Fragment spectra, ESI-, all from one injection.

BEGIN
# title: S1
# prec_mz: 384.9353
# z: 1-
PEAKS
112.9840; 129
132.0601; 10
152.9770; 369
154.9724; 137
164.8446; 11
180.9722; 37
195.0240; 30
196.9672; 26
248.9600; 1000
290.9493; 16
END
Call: Reads as inorganic or metal-containing ion. Confidence 0.80. RT 2236 s. Energy setting: 21.5.

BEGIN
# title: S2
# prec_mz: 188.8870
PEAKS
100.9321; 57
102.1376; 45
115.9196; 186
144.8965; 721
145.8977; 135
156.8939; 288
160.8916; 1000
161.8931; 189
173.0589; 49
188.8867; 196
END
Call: Reads as inorganic or metal-containing ion. Confidence 0.80. RT 2237 s. Energy setting: 21.5.

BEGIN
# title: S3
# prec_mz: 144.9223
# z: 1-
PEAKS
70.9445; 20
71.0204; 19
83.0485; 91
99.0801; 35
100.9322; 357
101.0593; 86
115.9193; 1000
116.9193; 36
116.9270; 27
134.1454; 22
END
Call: Reads as inorganic or metal-containing ion. Confidence 0.80. RT 2238 s. Energy setting: 21.5.

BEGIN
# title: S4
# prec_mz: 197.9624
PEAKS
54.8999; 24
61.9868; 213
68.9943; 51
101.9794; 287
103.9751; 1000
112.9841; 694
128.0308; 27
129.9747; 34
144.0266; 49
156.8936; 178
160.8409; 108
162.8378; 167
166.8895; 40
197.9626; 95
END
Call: Reads as inorganic or metal-containing ion. Confidence 0.80. RT 2239 s. Energy setting: 21.5.

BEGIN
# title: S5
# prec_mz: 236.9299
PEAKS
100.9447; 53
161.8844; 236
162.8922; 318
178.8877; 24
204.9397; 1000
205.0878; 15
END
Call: Reads as inorganic or metal-containing ion. Confidence 0.80. RT 2239 s. Energy setting: 21.5.

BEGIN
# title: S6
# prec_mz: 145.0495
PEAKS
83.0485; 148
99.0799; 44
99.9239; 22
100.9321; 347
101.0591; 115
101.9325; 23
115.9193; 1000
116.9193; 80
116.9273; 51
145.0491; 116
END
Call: Reads as inorganic or metal-containing ion. Confidence 0.80. The spectrum may be mixed. RT 2239 s. Energy setting: 21.5.

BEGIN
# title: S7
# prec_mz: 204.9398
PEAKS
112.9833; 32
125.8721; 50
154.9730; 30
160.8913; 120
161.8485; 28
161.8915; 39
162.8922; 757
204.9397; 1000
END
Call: Reads as inorganic or metal-containing ion. Confidence 0.80. RT 2240 s. Energy setting: 21.5.

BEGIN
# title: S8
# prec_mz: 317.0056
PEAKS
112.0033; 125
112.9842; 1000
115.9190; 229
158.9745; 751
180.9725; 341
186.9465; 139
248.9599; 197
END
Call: Reads as inorganic or metal-containing ion. Confidence 0.80. RT 2240 s. Energy setting: 21.5.

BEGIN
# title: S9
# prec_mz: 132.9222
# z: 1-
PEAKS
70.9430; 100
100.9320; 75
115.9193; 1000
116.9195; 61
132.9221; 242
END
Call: Reads as inorganic or metal-containing ion. A better scan would help confirm this. Confidence 0.65. RT 2241 s. Energy setting: 21.5.

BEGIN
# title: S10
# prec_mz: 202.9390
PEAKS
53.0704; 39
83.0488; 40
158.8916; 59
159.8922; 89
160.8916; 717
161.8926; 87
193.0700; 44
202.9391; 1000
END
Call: Reads as inorganic or metal-containing ion. Confidence 0.80. RT 2241 s. Energy setting: 21.5.

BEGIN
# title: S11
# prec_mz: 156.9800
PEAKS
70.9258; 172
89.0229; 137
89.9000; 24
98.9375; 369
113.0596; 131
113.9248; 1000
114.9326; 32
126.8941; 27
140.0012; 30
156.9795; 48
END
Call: Reads as inorganic or metal-containing ion. Confidence 0.80. The spectrum may be mixed. RT 2242 s. Energy setting: 21.5.

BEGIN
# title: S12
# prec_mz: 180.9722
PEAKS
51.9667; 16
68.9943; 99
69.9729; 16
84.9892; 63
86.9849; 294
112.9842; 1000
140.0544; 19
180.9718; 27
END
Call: Reads as inorganic or metal-containing ion. Confidence 0.80. RT 2243 s. Energy setting: 21.5.

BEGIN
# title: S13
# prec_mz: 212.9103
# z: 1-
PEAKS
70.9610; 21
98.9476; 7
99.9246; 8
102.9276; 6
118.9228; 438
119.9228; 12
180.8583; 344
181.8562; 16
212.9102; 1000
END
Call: Reads as inorganic or metal-containing ion. Confidence 0.80. RT 2244 s. Energy setting: 21.5.

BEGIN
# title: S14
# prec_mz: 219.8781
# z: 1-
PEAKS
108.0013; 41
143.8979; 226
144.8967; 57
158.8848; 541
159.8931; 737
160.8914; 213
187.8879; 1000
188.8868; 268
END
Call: Reads as inorganic or metal-containing ion. Confidence 0.80. RT 2245 s. Energy setting: 21.5.

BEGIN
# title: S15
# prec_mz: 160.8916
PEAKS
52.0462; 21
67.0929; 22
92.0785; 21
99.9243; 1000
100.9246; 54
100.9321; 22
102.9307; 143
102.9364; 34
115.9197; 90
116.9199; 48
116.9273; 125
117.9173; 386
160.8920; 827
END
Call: Reads as inorganic or metal-containing ion. Confidence 0.80. The spectrum may be mixed. RT 2245 s. Energy setting: 21.5.

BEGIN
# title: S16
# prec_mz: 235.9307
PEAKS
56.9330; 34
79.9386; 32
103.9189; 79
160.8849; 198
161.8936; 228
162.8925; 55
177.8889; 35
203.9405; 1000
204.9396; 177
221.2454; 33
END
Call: Reads as inorganic or metal-containing ion. Confidence 0.80. RT 2246 s. Energy setting: 21.5.

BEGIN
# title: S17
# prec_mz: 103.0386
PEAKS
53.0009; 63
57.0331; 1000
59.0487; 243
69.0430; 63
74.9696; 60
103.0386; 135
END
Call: Precursor loses CO2 to 59.0487, CH2O2 to 57.0331. No formula scored well. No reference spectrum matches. RT 2247 s. Energy setting: 21.5.

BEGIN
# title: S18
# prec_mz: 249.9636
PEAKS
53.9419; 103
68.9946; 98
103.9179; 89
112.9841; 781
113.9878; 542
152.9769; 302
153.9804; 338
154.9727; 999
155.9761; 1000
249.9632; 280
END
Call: Reads as inorganic or metal-containing ion. Confidence 0.80. RT 2247 s. Energy setting: 21.5.

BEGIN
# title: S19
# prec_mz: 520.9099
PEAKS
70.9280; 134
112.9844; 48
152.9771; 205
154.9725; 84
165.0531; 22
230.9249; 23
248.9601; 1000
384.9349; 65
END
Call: Reads as inorganic or metal-containing ion. Confidence 0.80. RT 2247 s. Energy setting: 21.5.

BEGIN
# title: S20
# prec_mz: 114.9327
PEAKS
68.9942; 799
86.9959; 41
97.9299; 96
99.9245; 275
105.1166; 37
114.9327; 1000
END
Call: Reads as inorganic or metal-containing ion. A better scan would help confirm this. Confidence 0.78. The spectrum may be mixed. RT 2247 s. Energy setting: 21.5.

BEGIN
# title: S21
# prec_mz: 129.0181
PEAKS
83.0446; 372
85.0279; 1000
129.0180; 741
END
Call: Reads as inorganic or metal-containing ion. A better scan would help confirm this. Confidence 0.78. The spectrum may be mixed. RT 2248 s. Energy setting: 21.5.

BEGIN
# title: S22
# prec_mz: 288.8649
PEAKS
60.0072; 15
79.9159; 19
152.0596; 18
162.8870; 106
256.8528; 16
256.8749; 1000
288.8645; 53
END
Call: Reads as inorganic or metal-containing ion. A better scan would help confirm this. Confidence 0.78. RT 2248 s. Energy setting: 21.5.

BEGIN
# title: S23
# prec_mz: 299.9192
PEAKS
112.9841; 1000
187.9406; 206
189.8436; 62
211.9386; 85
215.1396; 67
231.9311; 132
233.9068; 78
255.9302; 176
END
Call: Reads as inorganic or metal-containing ion. Confidence 0.80. The spectrum may be mixed. RT 2249 s. Energy setting: 21.5.

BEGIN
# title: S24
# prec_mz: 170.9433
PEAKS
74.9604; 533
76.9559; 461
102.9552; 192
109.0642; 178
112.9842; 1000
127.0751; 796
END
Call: Reads as inorganic or metal-containing ion. Confidence 0.80. The spectrum may be mixed. RT 2249 s. Energy setting: 21.5.

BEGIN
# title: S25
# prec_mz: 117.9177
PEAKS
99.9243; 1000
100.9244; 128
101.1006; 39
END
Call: Reads as inorganic or metal-containing ion. A better scan would help confirm this. Confidence 0.78. The spectrum may be mixed. RT 2249 s. Energy setting: 21.5.

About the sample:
Source: Solanum lycopersicum
MS platform: Thermo Q Exactive Plus Orbitrap
Sample metadata: treatment: control (no waterlogging); material: roots; method: C30 reversed phase, negative mode; strain: Moneymaker; extract: isopropanol/chloroform/methanol lipid extraction; chromatography: Reversed phase; Thermo Accucore C30 (150 x 2.1mm,2.6um)
Project: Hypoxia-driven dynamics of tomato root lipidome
